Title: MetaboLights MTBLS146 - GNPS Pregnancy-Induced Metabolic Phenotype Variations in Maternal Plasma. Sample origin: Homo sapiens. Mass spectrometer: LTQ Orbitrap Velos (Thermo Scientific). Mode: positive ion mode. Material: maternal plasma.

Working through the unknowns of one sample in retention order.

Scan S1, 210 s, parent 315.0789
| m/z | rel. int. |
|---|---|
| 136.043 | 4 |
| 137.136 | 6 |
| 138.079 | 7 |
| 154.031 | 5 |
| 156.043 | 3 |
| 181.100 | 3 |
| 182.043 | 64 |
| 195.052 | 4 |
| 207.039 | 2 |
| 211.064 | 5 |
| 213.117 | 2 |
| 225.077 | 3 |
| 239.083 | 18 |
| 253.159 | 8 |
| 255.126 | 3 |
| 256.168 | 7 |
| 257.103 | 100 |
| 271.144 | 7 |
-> Tentative composition C10H16N2NaO8+. A better scan would help confirm this. Much of the strong signal is not assigned to this ion.

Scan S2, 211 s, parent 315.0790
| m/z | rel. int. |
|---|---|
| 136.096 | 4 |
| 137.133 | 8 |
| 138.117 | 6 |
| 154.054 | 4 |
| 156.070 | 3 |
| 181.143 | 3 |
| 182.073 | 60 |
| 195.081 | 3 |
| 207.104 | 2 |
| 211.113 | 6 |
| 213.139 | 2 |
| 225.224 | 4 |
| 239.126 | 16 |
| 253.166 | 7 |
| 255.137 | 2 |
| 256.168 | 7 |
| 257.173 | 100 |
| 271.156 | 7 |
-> Tentative composition C10H16N2NaO8+. A better scan would help confirm this. Much of the strong signal is not assigned to this ion.

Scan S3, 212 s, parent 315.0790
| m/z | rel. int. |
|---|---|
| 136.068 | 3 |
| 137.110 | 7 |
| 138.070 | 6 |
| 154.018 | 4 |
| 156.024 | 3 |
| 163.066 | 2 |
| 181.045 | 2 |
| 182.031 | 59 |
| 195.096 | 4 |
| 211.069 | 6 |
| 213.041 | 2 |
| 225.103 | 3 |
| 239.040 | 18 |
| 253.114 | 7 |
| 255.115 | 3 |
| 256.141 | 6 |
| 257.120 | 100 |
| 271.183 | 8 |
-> Tentative composition C10H16N2NaO8+. A better scan would help confirm this. Much of the strong signal is not assigned to this ion.

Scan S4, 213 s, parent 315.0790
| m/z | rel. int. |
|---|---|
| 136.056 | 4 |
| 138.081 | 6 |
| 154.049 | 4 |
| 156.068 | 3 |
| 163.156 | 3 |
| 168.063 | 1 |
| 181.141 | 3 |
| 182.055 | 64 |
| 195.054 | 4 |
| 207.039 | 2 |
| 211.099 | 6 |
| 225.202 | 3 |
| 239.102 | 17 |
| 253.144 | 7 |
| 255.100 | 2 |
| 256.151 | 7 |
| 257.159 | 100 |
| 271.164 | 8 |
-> Tentative composition C10H16N2NaO8+. A better scan would help confirm this. Much of the strong signal is not assigned to this ion.

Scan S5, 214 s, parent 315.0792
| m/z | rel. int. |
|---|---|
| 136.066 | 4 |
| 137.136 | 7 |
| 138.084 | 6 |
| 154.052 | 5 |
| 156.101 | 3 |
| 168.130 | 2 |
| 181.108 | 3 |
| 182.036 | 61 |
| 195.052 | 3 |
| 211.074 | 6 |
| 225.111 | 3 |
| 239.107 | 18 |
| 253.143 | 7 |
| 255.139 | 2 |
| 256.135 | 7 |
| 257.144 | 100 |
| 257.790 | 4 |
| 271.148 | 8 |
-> Tentative composition C10H16N2NaO8+. A better scan would help confirm this. Much of the strong signal is not assigned to this ion.

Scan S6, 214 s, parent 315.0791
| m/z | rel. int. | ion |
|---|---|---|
| 136.031 | 4 |  |
| 137.089 | 7 |  |
| 138.055 | 7 | C7H8NO2+ |
| 154.013 | 4 | C6H4NO4+ |
| 156.002 | 3 |  |
| 163.049 | 2 |  |
| 181.086 | 2 |  |
| 182.034 | 62 |  |
| 195.015 | 4 |  |
| 207.055 | 2 |  |
| 211.026 | 5 | C9H7O6+ |
| 225.062 | 4 |  |
| 239.064 | 18 |  |
| 253.127 | 7 |  |
| 255.121 | 2 |  |
| 256.063 | 7 |  |
| 257.073 | 100 | C8H14N2NaO6+ |
| 271.093 | 7 |  |
-> [M+Na]+ of C10H16N2O8; best candidate, uncertain: EDTA, O=C(O)CN(CCN(CC(=O)O)CC(=O)O)CC(=O)O. A better scan would help confirm this.
Possible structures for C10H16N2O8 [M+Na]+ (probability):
  EDTA, O=C(O)CN(CCN(CC(=O)O)CC(=O)O)CC(=O)O 62%
  other 38%

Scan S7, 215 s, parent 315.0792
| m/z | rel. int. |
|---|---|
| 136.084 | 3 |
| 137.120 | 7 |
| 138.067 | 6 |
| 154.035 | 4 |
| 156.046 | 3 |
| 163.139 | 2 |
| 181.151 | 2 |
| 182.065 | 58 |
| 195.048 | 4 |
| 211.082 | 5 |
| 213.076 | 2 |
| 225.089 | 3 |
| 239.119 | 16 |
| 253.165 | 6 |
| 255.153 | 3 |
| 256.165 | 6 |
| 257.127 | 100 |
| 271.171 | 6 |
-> Tentative composition C10H16N2NaO8+. A better scan would help confirm this. Much of the strong signal is not assigned to this ion.

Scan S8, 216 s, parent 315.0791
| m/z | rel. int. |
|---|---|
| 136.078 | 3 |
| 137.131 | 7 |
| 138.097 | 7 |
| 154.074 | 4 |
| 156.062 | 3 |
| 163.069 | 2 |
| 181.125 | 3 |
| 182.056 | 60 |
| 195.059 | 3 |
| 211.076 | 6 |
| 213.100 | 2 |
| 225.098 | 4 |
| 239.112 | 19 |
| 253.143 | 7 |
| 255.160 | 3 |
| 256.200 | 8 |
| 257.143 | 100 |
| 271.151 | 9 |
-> Tentative composition C10H16N2NaO8+. A better scan would help confirm this. Much of the strong signal is not assigned to this ion.
